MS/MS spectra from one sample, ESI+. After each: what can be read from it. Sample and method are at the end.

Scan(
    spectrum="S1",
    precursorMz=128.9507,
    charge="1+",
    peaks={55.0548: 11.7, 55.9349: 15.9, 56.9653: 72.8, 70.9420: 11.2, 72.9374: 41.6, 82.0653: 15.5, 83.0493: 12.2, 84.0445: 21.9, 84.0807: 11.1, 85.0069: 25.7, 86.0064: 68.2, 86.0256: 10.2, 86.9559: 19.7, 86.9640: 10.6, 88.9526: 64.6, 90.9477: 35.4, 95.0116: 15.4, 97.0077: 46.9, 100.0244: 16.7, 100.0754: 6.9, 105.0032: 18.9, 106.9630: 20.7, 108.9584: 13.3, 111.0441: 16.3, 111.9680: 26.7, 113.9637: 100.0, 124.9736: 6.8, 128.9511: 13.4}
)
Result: Formula: undetermined. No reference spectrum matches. It comes off at 0.3 min.

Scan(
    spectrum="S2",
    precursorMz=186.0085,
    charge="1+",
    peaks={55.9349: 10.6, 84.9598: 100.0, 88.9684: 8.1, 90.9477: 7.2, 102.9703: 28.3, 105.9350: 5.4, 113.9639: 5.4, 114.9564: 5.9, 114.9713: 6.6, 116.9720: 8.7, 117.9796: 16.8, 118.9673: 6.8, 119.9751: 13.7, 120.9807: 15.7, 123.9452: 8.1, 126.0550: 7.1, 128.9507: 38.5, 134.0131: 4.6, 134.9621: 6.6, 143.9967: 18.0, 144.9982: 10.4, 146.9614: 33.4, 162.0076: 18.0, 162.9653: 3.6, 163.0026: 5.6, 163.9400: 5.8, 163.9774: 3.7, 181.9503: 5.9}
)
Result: Reads as inorganic or metal-containing ion. It comes off at 0.3 min.

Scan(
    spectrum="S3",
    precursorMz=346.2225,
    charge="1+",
    peaks={53.9986: 4.7, 77.9799: 6.5, 84.0809: (8.2, "C5H10N+"), 101.0237: (7.1, "C4H5O3+"), 131.1094: 6.4, 189.0752: (15.1, "C8H13O5+"), 206.1026: (14.5, "C8H16NO5+"), 246.1335: (67.4, "C11H20NO5+"), 247.1374: 10.9, 346.2236: (100.0, "C17H32NO6+ precursor")}
)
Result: Ion C17H32NO6+, likely [M+H]+ of C17H31NO6; structure open. It comes off at 0.6 min.
Candidates for C17H31NO6 [M+H]+, with the chance of each: COC(=O)CC(OCCN1C(C)(C)CC(O)CC1(C)C)C(=O)OC, p=14%; CC1(C)CC(O)CC(C)(C)N1CCOC(=O)CCC(=O)OCCO (in silico), p=10%; CC1(C)CC(O)CC(C)(C)N1CCOCCOC(=O)CCC(=O)O (in silico), p=5%; not listed, p=71%

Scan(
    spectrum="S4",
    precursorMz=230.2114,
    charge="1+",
    peaks={90.0913: (27.5, "C4H12NO+"), 128.9503: 4.2, 130.1227: (32.5, "C7H16NO+"), 192.9118: 3.4, 230.2116: (100.0, "C13H28NO2+ precursor")}
)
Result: Ion C13H28NO2+, likely [M+H]+ of C13H27NO2; structure open. It comes off at 0.7 min.
Candidates for C13H27NO2 [M+H]+, with the chance of each: 1-(2-ethoxyethyl)-2,2,6,6-tetramethylpiperidin-4-ol, CCOCCN1C(C)(C)CC(O)CC1(C)C, p=15%; not listed, p=85%

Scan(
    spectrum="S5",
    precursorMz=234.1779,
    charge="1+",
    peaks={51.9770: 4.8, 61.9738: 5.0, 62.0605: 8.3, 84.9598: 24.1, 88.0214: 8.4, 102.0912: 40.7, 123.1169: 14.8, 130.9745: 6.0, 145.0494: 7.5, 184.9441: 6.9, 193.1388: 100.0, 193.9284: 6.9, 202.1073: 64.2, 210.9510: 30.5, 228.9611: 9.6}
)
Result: Formula: undetermined. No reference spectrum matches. It comes off at 2.1 min.

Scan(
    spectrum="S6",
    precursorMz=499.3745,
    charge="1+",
    peaks={94.9221: 5.1, 102.0915: (100.0, "C5H12NO+"), 116.1072: (100.0, "C6H14NO+"), 123.1168: (10.3, "C9H15+"), 221.8974: 6.1, 313.2169: 6.3, 367.9780: 6.3, 425.2711: 6.2, 499.3741: (54.3, "C27H51N2O6+ precursor")}
)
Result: Tentative composition C27H51N2O6+. It comes off at 2.2 min.

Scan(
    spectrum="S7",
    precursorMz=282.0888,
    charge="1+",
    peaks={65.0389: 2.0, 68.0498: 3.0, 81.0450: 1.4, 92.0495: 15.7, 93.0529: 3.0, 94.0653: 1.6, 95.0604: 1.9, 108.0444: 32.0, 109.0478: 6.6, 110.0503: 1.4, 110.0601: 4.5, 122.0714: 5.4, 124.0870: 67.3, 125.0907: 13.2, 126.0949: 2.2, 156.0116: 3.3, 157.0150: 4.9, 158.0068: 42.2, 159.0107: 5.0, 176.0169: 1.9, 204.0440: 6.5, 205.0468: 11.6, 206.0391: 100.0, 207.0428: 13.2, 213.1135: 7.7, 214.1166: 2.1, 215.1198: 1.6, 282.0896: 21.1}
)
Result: Formula: undetermined. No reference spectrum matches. It comes off at 2.2 min.

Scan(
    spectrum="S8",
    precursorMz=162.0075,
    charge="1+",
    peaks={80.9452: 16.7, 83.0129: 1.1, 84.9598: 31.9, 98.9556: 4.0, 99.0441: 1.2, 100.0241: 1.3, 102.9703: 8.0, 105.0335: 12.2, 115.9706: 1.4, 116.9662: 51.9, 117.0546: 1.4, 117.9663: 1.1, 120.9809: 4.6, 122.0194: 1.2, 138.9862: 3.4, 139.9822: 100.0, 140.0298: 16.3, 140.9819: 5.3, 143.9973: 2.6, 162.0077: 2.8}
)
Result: Reads as inorganic or metal-containing ion. It comes off at 2.3 min.

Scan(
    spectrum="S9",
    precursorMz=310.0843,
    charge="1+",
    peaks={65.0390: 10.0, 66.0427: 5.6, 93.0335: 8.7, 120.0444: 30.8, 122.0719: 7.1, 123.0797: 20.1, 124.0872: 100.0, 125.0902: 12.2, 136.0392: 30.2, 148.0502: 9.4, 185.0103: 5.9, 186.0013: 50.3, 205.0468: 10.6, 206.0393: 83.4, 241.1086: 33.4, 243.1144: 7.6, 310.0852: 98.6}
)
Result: Formula: undetermined. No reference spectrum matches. It comes off at 2.4 min.

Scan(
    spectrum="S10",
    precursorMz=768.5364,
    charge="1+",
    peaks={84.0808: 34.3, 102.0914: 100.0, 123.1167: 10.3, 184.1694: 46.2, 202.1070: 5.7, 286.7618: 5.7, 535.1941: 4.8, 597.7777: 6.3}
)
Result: Formula: undetermined. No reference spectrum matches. It comes off at 2.4 min.

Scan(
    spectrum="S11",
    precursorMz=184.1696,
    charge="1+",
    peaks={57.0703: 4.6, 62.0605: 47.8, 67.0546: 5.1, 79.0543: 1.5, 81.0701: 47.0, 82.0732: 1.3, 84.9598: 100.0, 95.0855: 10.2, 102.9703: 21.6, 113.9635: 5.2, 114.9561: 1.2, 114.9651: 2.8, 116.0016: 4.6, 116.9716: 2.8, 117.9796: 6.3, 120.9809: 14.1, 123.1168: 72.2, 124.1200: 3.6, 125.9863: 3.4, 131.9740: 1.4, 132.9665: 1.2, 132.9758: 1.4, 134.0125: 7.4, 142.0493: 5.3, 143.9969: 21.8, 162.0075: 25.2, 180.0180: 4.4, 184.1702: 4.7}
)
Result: Tentative composition C11H22NO+. May be an in-source fragment. Much of the strong signal is not assigned to this ion. It comes off at 2.5 min.

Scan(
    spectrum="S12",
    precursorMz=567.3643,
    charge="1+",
    peaks={56.9833: 2.2, 81.0702: 3.6, 84.0808: (27.5, "C5H10N+"), 109.0575: 2.7, 123.1168: (24.5, "C9H15+"), 134.1461: 2.5, 145.0494: (12.7, "C6H9O4+"), 202.1075: (100.0, "C9H16NO4+"), 228.1234: (4.2, "C11H18NO4+"), 284.1844: 3.6, 307.3681: 3.0, 324.2169: 3.9, 442.1804: 3.1, 485.2876: (24.7, "C24H41N2O8+ loss of C6H10"), 567.3656: (44.4, "C30H51N2O8+ precursor")}
)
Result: Ion C30H51N2O8+, likely [M+H]+ of C30H50N2O8; structure open. It comes off at 2.6 min.

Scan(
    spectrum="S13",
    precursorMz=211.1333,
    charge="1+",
    peaks={58.0282: 5.4, 73.9888: 8.1, 80.9480: 28.3, 88.9530: 7.8, 105.0337: (71.3, "C7H5O+"), 123.0806: (8.1, "C8H11O+ loss of C4H8O2"), 149.0597: (100.0, "C9H9O2+ loss of C3H10O"), 151.1121: (30.8, "C10H15O+ loss of C2H4O2"), 165.0915: (12.2, "C10H13O2+ loss of C2H6O")}
)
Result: Ion C12H19O3+, likely [M+H]+ of C12H18O3; structure open. It comes off at 2.7 min.

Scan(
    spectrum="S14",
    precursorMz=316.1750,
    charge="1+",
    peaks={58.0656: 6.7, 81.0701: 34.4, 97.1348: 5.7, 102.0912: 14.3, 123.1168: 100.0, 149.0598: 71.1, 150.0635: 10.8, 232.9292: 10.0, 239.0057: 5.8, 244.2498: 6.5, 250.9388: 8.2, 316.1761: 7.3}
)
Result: Tentative formulas, best first: C15H26NO6+ 0.67. Under C15H26NO6+: main product ions: 149.0598 C9H9O2+, 123.1168 C9H15+, 102.0912 C5H12NO+, 81.0701 C6H9+, 58.0656 C3H8N+. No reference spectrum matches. It comes off at 2.9 min.

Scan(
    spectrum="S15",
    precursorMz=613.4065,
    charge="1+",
    peaks={51.0648: 2.1, 81.0700: 2.5, 84.0809: (21.6, "C5H10N+"), 116.1071: (100.0, "C6H14NO+"), 117.1103: 3.3, 123.1167: (13.5, "C9H15+"), 160.8206: 1.8, 163.8740: 1.9, 198.1854: 2.3, 216.1232: (9.0, "C10H18NO4+"), 298.2007: 2.9, 448.3753: 1.9, 514.2573: 2.8, 516.0743: 2.4, 560.8529: 2.6, 613.4028: (13.9, "C32H57N2O9+ precursor")}
)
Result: Tentative composition C32H57N2O9+. It comes off at 2.9 min.

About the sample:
Instrument: Q Exactive
Study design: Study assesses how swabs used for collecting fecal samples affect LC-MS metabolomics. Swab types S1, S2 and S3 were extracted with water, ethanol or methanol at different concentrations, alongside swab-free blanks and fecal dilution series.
Sample: run type: blank; method: C18 RP-UHPLC Q Exactive positive
Dataset: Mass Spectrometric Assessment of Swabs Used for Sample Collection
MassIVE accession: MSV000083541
